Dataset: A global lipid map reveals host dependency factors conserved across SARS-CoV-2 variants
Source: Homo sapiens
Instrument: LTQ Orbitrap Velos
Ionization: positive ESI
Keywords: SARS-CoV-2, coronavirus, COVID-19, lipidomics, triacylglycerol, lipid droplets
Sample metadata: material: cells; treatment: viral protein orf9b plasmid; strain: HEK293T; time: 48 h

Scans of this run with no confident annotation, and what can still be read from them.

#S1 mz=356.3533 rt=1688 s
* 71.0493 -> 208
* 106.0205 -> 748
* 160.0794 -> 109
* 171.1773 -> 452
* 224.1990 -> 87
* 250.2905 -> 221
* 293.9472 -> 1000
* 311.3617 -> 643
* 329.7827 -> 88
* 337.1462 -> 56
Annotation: Ion formula probably C22H46NO2+. Much of the strong signal is not assigned to this ion.

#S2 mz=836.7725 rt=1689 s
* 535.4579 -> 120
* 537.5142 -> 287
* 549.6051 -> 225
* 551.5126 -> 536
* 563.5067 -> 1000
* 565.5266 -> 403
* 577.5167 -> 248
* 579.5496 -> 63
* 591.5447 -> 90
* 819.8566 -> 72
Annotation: The ion is C52H102NO6+.

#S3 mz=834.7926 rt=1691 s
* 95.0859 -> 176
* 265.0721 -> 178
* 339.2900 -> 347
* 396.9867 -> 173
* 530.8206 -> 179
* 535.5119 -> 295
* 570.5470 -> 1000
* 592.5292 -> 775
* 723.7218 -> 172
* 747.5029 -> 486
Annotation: The ion is C53H104NO5+.

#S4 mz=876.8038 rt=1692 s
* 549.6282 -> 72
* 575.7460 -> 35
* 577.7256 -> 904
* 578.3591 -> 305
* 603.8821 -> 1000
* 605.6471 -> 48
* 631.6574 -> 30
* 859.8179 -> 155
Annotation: The ion is C55H106NO6+. A better scan would help confirm this. Much of the strong signal is not assigned to this ion.

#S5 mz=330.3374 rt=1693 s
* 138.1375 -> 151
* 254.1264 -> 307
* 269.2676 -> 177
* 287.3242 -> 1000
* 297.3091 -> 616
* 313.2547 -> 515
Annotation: Ion formula probably C20H44NO2+. Much of the strong signal is not assigned to this ion.

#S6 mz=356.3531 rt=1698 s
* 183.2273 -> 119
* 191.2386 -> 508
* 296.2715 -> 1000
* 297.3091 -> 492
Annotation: The ion is C22H46NO2+.

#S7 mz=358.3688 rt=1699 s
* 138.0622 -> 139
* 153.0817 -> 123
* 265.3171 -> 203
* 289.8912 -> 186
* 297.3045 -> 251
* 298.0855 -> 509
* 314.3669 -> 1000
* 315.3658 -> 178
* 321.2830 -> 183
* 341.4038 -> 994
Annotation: Ion formula probably C22H48NO2+.

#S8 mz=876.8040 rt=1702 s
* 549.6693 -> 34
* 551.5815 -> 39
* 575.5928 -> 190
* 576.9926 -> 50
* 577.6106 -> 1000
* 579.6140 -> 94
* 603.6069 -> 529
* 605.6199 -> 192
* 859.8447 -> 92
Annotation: The ion is C55H106NO6+. A better scan would help confirm this.
